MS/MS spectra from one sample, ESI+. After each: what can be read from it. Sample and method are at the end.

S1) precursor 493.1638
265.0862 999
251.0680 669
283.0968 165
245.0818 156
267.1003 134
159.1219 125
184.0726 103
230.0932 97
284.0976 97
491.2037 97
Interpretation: Ion C29H26NaO6+, likely [M+Na]+ of C29H26O6; structure open. This scan alone may not settle the call. RT = 389 s.
Annotated peaks: m/z 245.0818 C14H13O4+; m/z 251.0680 C14H12NaO3+

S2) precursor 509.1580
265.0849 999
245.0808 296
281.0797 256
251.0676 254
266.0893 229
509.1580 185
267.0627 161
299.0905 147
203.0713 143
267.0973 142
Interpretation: Ion C29H26NaO7+, likely [M+Na]+ of C29H26O7; structure open. This scan alone may not settle the call. RT = 385 s.
Annotated peaks: m/z 203.0713 C12H11O3+; m/z 251.0676 C14H12NaO3+; m/z 267.0627 C14H12NaO4+; m/z 509.1580 precursor

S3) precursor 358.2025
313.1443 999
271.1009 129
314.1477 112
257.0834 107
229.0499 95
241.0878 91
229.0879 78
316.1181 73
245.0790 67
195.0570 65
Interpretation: Ion formula probably C21H28NO4+. This scan alone may not settle the call. RT = 408 s.
Annotated peaks: m/z 229.0499 C13H9O4+; m/z 229.0879 C14H13O3+; m/z 241.0878 C15H13O3+; m/z 257.0834 C15H13O4+; m/z 313.1443 C19H21O4+

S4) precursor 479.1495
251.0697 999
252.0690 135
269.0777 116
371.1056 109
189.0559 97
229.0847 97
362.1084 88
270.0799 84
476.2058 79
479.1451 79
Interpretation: Ion formula C28H24NaO6+; adduct and structure open. This scan alone may not settle the call. RT = 391 s.
Annotated peaks: m/z 189.0559 C11H9O3+; m/z 269.0777 C14H14NaO4+; m/z 479.1451 precursor

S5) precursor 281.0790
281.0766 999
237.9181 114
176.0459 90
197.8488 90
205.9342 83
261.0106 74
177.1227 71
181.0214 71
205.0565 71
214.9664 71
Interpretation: Ion formula C15H14NaO4+; adduct and structure open. This ion alone may not settle the call. RT = 381 s

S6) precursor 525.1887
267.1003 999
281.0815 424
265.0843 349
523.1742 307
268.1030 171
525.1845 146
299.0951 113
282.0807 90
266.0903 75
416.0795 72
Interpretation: Ion formula probably C30H30NaO7+. RT = 381 s.
Annotated peaks: m/z 299.0951 C17H15O5+; m/z 525.1845 precursor

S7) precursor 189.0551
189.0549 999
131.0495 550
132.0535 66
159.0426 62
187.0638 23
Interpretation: Ion C11H9O3+, likely [M+H]+ of C11H8O3; structure open. This scan alone may not settle the call. RT = 378 s.
Annotated peaks: m/z 131.0495 C9H7O+; m/z 189.0549 precursor

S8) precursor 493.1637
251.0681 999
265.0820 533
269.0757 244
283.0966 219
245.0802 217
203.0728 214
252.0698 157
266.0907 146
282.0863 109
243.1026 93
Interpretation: Ion C29H26NaO6+, likely [M+Na]+ of C29H26O6; structure open. This scan alone may not settle the call. RT = 386 s.
Annotated peaks: m/z 203.0728 C12H11O3+; m/z 243.1026 C15H15O3+; m/z 251.0681 C14H12NaO3+; m/z 265.0820 C15H14NaO3+

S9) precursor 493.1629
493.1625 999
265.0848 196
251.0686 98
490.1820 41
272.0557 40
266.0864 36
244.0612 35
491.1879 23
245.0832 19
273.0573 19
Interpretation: Ion C29H26NaO6+, likely [M+Na]+ of C29H26O6; structure open. RT = 417 s.
Annotated peaks: m/z 245.0832 C14H13O4+; m/z 251.0686 C14H12NaO3+; m/z 493.1625 precursor

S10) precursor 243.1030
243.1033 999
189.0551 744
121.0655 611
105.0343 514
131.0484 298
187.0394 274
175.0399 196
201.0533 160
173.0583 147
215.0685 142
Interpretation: Ion formula probably C15H15O3+. RT = 395 s.
Annotated peaks: m/z 105.0343 C7H5O+; m/z 121.0655 C8H9O+; m/z 131.0484 C9H7O+; m/z 175.0399 C10H7O3+; m/z 187.0394 C11H7O3+; m/z 189.0551 C11H9O3+; m/z 243.1033 precursor

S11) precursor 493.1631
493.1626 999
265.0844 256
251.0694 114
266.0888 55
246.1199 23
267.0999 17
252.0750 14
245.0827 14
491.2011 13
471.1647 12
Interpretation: Ion C29H26NaO6+, likely [M+Na]+ of C29H26O6; structure open. Class: Coumarins and derivatives. RT = 405 s.
Annotated peaks: m/z 245.0827 C14H13O4+; m/z 493.1626 precursor

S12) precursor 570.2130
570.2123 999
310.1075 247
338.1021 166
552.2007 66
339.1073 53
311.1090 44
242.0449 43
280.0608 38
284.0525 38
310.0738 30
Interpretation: Neutral losses: H2O to 552.2007. Formula candidates: C33H32NO8+ (89% of fragment height). If C33H32NO8+: main product ions: 552.2007 C33H30NO7+, 338.1021 C19H16NO5+, 310.1075 C18H16NO4+, 310.0738 C17H12NO5+, 280.0608 C16H10NO4+, 242.0449 C13H8NO4+. RT = 409 s

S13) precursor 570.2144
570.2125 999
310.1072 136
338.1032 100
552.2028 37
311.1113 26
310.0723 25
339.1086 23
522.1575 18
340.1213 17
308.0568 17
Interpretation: Neutral losses: H2O to 552.2028. Formula candidates: C33H32NO8+ (92% of fragment height). If C33H32NO8+: assigned ions: 552.2028 C33H30NO7+, 522.1575 C31H24NO7+, 340.1213 C19H18NO5+, 338.1032 C19H16NO5+, 310.1072 C18H16NO4+, 310.0723 C17H12NO5+, 308.0568 C17H10NO5+. RT = 410 s

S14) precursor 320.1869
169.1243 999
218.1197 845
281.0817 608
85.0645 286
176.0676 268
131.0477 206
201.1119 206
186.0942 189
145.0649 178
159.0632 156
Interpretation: Ion C18H26NO4+, likely [M+H]+ of C18H25NO4; structure open. This scan alone may not settle the call. RT = 390 s.
Annotated peaks: m/z 85.0645 C5H9O+; m/z 145.0649 C10H9O+; m/z 169.1243 C10H17O2+; m/z 201.1119 C10H17O4+; m/z 218.1197 C13H16NO2+
Candidates for C18H25NO4 [M+H]+, with the chance of each: Coronatine, CCC1C=C(C(=O)NC2(C(=O)O)CC2CC)C2CCC(=O)C2C1: 0.11; not listed: 0.89

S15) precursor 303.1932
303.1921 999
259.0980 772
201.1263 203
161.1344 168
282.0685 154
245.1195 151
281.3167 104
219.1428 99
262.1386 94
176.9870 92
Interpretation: Ion formula probably C17H28NaO3+. This scan alone may not settle the call. RT = 417 s

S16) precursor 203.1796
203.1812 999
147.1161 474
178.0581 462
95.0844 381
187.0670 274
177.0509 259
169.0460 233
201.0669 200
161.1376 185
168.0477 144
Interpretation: Ion formula probably C15H23+. Much of the strong signal is not assigned to this ion. RT = 411 s

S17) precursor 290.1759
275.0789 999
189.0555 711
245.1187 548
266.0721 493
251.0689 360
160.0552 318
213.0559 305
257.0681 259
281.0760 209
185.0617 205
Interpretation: Ion formula probably C17H24NO3+. This scan alone may not settle the call. Much of the strong signal is not assigned to this ion. RT = 381 s

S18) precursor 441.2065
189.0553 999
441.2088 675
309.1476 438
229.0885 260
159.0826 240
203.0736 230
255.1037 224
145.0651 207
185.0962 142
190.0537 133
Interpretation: Reads as calcium adduct ion (CaC17H39NO7S+). RT = 413 s

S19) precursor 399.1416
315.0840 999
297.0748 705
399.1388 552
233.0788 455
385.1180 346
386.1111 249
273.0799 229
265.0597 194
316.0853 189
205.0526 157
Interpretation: Ion C20H24NaO7+, likely [M+Na]+ of C20H24O7; structure open. This scan alone may not settle the call. RT = 385 s.
Annotated peaks: m/z 233.0788 C11H14NaO4+; m/z 315.0840 C15H16NaO6+; m/z 399.1388 precursor

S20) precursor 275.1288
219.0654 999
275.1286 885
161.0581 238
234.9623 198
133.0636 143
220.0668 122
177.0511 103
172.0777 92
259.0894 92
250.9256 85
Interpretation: Ion formula probably C16H19O4+. RT = 407 s.
Annotated peaks: m/z 219.0654 C12H11O4+; m/z 275.1286 precursor
Candidates for C16H18O4 [M+H]+, with the chance of each: Coumurrayin, COc1cc(OC)c2ccc(=O)oc2c1CC=C(C)C: 0.18; COc1ccc2oc(=O)c(CC=C(C)C)c(O)c2c1C: 0.07; COc1ccc(C)c2c(O)c(CC=C(C)C)c(=O)oc12: 0.03; not listed: 0.72

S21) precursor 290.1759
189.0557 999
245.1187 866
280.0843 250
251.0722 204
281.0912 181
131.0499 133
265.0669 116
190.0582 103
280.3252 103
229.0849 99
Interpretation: Ion formula probably C17H24NO3+. RT = 378 s.
Annotated peaks: m/z 131.0499 C9H7O+; m/z 189.0557 C11H9O3+; m/z 245.1187 C15H17O3+

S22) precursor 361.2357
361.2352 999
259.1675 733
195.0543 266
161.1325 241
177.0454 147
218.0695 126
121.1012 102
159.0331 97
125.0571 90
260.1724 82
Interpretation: Ion C20H34NaO4+, likely [M+Na]+ of C20H34O4; structure open. RT = 402 s.
Annotated peaks: m/z 121.1012 C9H13+; m/z 125.0571 C5H10NaO2+; m/z 161.1325 C12H17+; m/z 259.1675 C15H24NaO2+; m/z 361.2352 precursor

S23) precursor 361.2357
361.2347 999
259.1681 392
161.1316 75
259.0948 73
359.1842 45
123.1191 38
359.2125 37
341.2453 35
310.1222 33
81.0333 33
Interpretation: Ion formula probably C20H34NaO4+. This scan alone may not settle the call. RT = 391 s.
Annotated peaks: m/z 81.0333 C5H5O+; m/z 361.2347 precursor

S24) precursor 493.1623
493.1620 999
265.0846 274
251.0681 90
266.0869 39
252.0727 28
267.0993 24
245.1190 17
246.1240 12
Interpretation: Ion C29H26NaO6+, likely [M+Na]+ of C29H26O6; structure open. Class: Coumarins and derivatives. RT = 404 s.
Annotated peaks: m/z 245.1190 C15H17O3+; m/z 251.0681 C14H12NaO3+; m/z 267.0993 C15H16NaO3+; m/z 493.1620 precursor

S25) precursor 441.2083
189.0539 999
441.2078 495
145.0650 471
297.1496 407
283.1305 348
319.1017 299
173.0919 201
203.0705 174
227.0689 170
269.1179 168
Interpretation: Unknown. RT = 393 s

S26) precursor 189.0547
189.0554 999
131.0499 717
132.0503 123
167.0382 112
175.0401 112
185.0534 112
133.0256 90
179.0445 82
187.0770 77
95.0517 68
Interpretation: Ion C11H9O3+, likely [M+H]+ of C11H8O3; structure open. RT = 381 s.
Annotated peaks: m/z 131.0499 C9H7O+; m/z 175.0401 C10H7O3+; m/z 189.0554 precursor

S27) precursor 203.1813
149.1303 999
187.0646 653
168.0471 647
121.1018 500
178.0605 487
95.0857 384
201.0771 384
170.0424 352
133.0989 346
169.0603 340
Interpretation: Low-mass fragments fit 121.1018 C9H13+, 95.0857 C7H11+. RT = 414 s

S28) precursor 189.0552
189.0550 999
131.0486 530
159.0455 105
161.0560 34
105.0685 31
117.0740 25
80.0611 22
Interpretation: Ion C11H9O3+, likely [M+H]+ of C11H8O3; structure open. This scan alone may not settle the call. RT = 379 s.
Annotated peaks: m/z 131.0486 C9H7O+; m/z 159.0455 C10H7O2+; m/z 189.0550 precursor

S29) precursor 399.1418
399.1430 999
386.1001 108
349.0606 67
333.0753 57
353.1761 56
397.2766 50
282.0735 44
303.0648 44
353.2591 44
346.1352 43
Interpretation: Ion formula probably C20H24NaO7+. This scan alone may not settle the call. RT = 383 s

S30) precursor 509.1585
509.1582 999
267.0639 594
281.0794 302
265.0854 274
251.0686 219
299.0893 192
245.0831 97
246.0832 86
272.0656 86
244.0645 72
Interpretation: Ion C29H26NaO7+, likely [M+Na]+ of C29H26O7; structure open. This scan alone may not settle the call. RT = 389 s.
Annotated peaks: m/z 245.0831 C14H13O4+; m/z 251.0686 C14H12NaO3+; m/z 299.0893 C15H16NaO5+; m/z 509.1582 precursor

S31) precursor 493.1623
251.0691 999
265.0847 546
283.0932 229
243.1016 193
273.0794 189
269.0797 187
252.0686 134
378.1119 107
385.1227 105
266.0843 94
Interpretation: Ion C29H26NaO6+, likely [M+Na]+ of C29H26O6; structure open. This scan alone may not settle the call. RT = 387 s.
Annotated peaks: m/z 283.0932 C15H16NaO4+

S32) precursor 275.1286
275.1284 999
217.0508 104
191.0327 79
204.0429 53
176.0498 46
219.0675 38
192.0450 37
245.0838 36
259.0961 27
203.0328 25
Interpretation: Neutral losses: C4H8 to 219.0675. Formula candidates: C16H19O4+ (72% of fragment height). If C16H19O4+: assigned ions: 259.0961 C15H15O4+, 245.0838 C14H13O4+, 219.0675 C12H11O4+, 217.0508 C12H9O4+, 203.0328 C11H7O4+, 191.0327 C10H7O4+. RT = 396 s

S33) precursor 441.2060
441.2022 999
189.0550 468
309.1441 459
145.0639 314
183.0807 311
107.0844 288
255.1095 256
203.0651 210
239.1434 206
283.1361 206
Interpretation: Formula candidates: C21H33N2O6S+ (100% of fragment height). RT = 415 s

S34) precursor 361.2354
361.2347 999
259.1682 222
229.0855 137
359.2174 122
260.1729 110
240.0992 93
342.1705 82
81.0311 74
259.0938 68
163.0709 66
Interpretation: Ion formula probably C20H34NaO4+. This scan alone may not settle the call. RT = 393 s

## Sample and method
Species: Citrus sinensis
MS platform: maXis 4G
Preparation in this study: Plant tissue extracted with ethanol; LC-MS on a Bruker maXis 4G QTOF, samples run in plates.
Strain: Parson Brown
Health: Sick
Material: Roots
Hlb disease rating: 4.5
Genotype: rootstock: Sour Orange
Study: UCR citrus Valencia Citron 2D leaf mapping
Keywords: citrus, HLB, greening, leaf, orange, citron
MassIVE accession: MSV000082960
